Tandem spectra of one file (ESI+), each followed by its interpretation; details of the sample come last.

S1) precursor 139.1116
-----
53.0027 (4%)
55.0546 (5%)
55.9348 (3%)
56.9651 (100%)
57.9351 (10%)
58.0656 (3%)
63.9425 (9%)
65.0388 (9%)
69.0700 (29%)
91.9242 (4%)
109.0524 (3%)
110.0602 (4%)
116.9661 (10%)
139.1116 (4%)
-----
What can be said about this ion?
Ion formula C9H15O+; adduct and structure open. This ion alone may not settle the call. Much of the strong signal is not assigned to this ion. Eluted at 7.7 min.

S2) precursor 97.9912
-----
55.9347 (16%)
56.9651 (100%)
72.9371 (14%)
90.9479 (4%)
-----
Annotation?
Reads as inorganic or metal-containing ion. (p = 0.80). Eluted at 7.7 min.

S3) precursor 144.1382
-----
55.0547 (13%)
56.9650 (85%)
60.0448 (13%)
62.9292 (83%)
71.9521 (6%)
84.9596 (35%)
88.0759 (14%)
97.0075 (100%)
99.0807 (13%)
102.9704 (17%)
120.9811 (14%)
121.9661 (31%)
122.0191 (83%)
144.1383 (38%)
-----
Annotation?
C8H18NO+; most likely C8H17NO as [M+H]+. No structure assigned. Much of the strong signal is not assigned to this ion. Eluted at 7.7 min.

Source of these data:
Sample origin: Homo sapiens
Instrument: Q Exactive
Run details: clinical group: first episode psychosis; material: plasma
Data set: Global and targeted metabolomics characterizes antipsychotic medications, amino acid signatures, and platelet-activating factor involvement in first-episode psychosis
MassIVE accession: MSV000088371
